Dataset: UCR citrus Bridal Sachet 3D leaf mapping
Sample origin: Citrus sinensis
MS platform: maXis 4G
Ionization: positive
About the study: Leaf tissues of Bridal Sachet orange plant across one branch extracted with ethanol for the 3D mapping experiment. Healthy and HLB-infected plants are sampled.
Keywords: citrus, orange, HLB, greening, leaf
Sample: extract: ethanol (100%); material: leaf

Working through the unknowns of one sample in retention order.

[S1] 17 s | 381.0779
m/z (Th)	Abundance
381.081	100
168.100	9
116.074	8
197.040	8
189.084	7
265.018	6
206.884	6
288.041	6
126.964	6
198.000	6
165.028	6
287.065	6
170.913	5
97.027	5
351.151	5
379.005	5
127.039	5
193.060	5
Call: Ion formula probably C12H22KO11+. This ion alone may not settle the call.

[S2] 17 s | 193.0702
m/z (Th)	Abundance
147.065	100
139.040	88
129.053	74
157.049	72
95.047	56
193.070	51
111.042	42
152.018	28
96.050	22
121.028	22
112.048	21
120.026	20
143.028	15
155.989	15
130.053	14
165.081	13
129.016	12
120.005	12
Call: Ion formula C7H13O6+; adduct and structure open. This scan alone may not settle the call.

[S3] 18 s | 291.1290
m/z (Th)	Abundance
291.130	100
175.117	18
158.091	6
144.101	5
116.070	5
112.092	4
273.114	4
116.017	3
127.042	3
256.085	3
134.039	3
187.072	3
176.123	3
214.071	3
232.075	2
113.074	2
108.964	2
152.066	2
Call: Ion C10H19N4O6+, likely [M+H]+ of C10H18N4O6; structure open. This scan alone may not settle the call.
Candidates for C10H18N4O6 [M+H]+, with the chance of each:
- NC(N)=NCCCC(NC(CC(=O)O)C(=O)O)C(=O)O 14%
- Argininosuccinic acid, N=C(NCCCC(N)C(=O)O)NC(CC(=O)O)C(=O)O 6%
- N2-(3-Carboxy-2-hydroxy-1-oxopropyl)arginine, N=C(N)NCCCC(NC(=O)C(O)CC(=O)O)C(=O)O 4%
- N=C(N)NCCCC(NC(=O)CC(O)C(=O)O)C(=O)O 3%
- not listed 73%
Peak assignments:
- 116.070 C5H10NO2+
- 144.101 C7H14NO2+
- 152.066 C3H10N3O4+
- 158.091 C6H12N3O2+
- 175.117 C6H15N4O2+
- 187.072 C7H11N2O4+
- 214.071 C9H12NO5+
- 291.130 C10H19N4O6+ (precursor)

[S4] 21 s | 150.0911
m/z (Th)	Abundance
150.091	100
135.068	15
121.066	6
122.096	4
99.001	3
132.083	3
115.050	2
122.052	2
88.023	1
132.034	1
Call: Ion C9H12NO+, likely [M+H]+ of C9H11NO; structure open.
Candidates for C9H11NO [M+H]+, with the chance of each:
- 6-methyl-2,3-dihydro-1H-indol-4-ol, Cc1cc(O)c2c(c1)NCC2 20%
- 7-methyl-2,3-dihydro-1H-indol-6-ol, Cc1c(O)ccc2c1NCC2 10%
- not listed 70%
Peak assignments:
- 121.066 C8H9O+
- 122.096 C8H12N+
- 150.091 C9H12NO+ (precursor)

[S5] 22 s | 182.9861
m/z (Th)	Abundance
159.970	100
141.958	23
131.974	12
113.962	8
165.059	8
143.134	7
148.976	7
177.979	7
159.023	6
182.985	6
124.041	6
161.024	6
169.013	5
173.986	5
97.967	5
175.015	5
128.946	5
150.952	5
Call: Reads as inorganic or metal-containing ion.

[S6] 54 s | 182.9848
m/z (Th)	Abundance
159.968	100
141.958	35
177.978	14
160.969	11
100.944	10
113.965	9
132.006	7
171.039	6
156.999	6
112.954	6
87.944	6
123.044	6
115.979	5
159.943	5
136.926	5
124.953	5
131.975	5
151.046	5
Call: Reads as inorganic or metal-containing ion.

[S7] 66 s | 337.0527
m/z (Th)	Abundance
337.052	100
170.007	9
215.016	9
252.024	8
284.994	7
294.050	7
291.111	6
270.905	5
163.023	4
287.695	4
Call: Ion formula C13H14NaO9+; adduct and structure open. This ion alone may not settle the call.

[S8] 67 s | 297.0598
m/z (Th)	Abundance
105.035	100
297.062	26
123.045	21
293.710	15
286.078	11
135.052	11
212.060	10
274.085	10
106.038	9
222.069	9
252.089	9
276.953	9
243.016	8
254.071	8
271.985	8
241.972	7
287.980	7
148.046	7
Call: Ion formula probably C13H13O8+. This scan alone may not settle the call.

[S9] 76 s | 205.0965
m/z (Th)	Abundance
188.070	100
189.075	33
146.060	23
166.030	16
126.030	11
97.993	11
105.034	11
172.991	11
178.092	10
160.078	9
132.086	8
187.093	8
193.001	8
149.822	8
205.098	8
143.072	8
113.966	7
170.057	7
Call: Ion C11H13N2O2+, likely [M+H]+ of C11H12N2O2; structure open.
Peak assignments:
- 105.034 C7H5O+
- 146.060 C9H8NO+
- 188.070 C11H10NO2+
- 205.098 C11H13N2O2+ (precursor)

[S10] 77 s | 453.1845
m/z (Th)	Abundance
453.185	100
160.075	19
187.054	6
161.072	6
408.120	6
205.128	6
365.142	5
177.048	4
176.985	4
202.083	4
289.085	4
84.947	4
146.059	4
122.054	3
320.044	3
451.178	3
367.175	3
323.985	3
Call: Ion C21H29N2O9+, likely [M+H]+ of C21H28N2O9; structure open. This scan alone may not settle the call.
Candidates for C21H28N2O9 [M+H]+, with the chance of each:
- CN(C)CCc1c[nH]c2ccc(OC3OC(COC(=O)CC(=O)O)C(O)C(O)C3O)cc12 (in silico) 10%
- CN(C)CCc1c[nH]c2cccc(OC3OC(COC(=O)CC(=O)O)C(O)C(O)C3O)c12 (in silico) 5%
- not listed 85%
Peak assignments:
- 146.059 C9H8NO+
- 160.075 C10H10NO+
- 161.072 C9H9N2O+
- 289.085 C19H13O3+
- 367.175 C19H27O7+

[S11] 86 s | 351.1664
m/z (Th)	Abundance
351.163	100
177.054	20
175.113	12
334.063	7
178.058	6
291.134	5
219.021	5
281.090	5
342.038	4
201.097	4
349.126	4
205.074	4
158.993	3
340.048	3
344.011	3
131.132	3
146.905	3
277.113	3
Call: Ion formula probably C16H23N4O5+. This scan alone may not settle the call.

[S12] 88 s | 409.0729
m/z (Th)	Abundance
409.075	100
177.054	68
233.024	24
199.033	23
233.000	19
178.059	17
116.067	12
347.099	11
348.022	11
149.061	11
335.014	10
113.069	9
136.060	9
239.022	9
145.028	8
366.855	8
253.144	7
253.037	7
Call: Ion formula C16H18NaO11+; adduct and structure open. This scan alone may not settle the call.

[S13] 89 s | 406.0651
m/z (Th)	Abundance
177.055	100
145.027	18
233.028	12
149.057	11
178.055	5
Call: Tentative formulas, best first: C14H17ClN3O9+ (96% of fragment height).

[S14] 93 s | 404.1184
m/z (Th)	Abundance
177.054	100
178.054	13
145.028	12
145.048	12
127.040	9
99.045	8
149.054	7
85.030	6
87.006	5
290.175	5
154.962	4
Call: [M+NH4]+ of C16H18O11, probably O-Feruloylgalactaric acid, COc1cc(C=CC(=O)OC(C(=O)O)C(O)C(O)C(O)C(=O)O)ccc1O.
Candidates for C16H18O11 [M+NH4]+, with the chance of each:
- O-Feruloylgalactaric acid, COc1cc(C=CC(=O)OC(C(=O)O)C(O)C(O)C(O)C(=O)O)ccc1O 76%
- not listed 24%
Peak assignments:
- 87.006 C3H3O3+
- 99.045 C5H7O2+
- 145.028 C9H5O2+
- 145.048 C6H9O4+
- 177.054 C10H9O3+ feruloyl acylium

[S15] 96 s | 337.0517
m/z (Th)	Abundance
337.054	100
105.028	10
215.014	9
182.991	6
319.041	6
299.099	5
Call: Ion C13H14NaO9+, likely [M+Na]+ of C13H14O9; structure open. This ion alone may not settle the call.
Peak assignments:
- 215.014 C6H8NaO7+
- 319.041 C13H12NaO8+
- 337.054 C13H14NaO9+ (precursor)

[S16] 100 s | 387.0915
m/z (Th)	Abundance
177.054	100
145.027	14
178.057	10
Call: [M+H]+ of C16H18O11; best candidate, uncertain: O-Feruloylgalactaric acid, COc1cc(C=CC(=O)OC(C(=O)O)C(O)C(O)C(O)C(=O)O)ccc1O.
Candidates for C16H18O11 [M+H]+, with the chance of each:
- O-Feruloylgalactaric acid, COc1cc(C=CC(=O)OC(C(=O)O)C(O)C(O)C(O)C(=O)O)ccc1O 50%
- not listed 50%
Peak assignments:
- 145.027 C9H5O2+
- 177.054 C10H9O3+

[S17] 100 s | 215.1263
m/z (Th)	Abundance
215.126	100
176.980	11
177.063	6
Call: Ion formula C9H20NaO4+; adduct and structure open. This ion alone may not settle the call.

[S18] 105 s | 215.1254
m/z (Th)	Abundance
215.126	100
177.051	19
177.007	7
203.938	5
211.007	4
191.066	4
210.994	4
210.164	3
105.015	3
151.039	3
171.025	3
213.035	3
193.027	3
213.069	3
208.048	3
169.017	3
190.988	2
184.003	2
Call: Ion formula probably C9H20NaO4+. This ion alone may not settle the call.

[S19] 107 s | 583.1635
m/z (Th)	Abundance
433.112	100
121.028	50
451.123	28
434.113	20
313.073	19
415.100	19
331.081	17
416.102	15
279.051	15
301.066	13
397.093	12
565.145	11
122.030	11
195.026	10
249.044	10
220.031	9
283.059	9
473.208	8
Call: Ion formula probably C26H31O15+.
Peak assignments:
- 121.028 C7H5O2+
- 195.026 C9H7O5+
- 249.044 C5H13O11+
- 279.051 C13H11O7+
- 283.059 C16H11O5+
- 313.073 C10H17O11+
- 331.081 C17H15O7+
- 397.093 C14H21O13+
- 415.100 C21H19O9+
- 433.112 C21H21O10+
- 451.123 C21H23O11+

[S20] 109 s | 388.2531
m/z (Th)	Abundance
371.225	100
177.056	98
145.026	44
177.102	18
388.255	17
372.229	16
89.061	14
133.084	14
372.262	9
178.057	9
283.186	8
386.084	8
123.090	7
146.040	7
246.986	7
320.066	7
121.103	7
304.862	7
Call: [M+NH4]+ of C16H34O9, probably Octaethylene glycol, OCCOCCOCCOCCOCCOCCOCCOCCO. This scan alone may not settle the call.
Candidates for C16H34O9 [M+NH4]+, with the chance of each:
- Octaethylene glycol, OCCOCCOCCOCCOCCOCCOCCOCCO 85%
- not listed 15%
Peak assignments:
- 89.061 C4H9O2+ (*CCOCCO)
- 133.084 C6H13O3+ (*CCOCCOCCO)
- 145.026 C9H5O2+
- 177.056 C10H9O3+
- 371.225 C16H35O9+
- 388.255 C16H38NO9+ (precursor)

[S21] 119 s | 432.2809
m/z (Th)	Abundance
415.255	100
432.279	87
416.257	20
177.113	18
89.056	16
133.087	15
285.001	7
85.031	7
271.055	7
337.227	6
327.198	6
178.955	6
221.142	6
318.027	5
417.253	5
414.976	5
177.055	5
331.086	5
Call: [M+NH4]+ of C18H38O10, probably Nonaethylene glycol, OCCOCCOCCOCCOCCOCCOCCOCCOCCO. This scan alone may not settle the call.
Candidates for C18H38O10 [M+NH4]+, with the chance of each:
- Nonaethylene glycol, OCCOCCOCCOCCOCCOCCOCCOCCOCCO 81%
- not listed 19%
Peak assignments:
- 177.055 C10H9O3+
- 327.198 C14H31O8+ (*OCCOCCOCCOCCOCCOCCOCCO)
- 415.255 C18H39O10+
- 432.279 C18H42NO10+ (precursor)

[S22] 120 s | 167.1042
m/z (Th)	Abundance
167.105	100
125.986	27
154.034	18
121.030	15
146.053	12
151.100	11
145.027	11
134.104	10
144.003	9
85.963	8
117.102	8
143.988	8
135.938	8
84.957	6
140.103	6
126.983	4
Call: Ion formula probably C6H11N6+. This scan alone may not settle the call.

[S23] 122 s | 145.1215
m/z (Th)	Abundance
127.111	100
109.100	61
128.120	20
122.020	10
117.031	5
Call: Ion C8H17O2+, likely [M+H]+ of C8H16O2; structure open.
Candidates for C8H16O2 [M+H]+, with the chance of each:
- Tetrahydro-2,5-dimethyl-2H-pyranmethanol, CC1CCC(C)(CO)OC1 13%
- not listed 87%
Peak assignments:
- 109.100 C8H13+
- 127.111 C8H15O+

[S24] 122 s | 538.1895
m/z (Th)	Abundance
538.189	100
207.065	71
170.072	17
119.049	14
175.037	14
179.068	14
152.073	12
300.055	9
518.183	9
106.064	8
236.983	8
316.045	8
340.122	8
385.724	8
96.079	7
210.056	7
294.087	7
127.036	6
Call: Ion formula probably C25H32NO12+. This scan alone may not settle the call.
Peak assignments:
- 96.079 C6H10N+
- 106.064 C7H8N+
- 119.049 C8H7O+
- 175.037 C10H7O3+
- 179.068 C10H11O3+
- 207.065 C11H11O4+
- 210.056 C13H8NO2+
- 300.055 C8H14NO11+
- 316.045 C15H10NO7+
- 340.122 C12H22NO10+
- 538.189 C25H32NO12+ (precursor)

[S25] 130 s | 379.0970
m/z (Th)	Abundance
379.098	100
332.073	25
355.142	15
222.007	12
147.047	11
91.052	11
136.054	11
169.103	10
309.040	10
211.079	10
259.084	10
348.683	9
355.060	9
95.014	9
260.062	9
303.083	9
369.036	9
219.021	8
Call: Ion formula probably C16H20NaO9+. This ion alone may not settle the call.
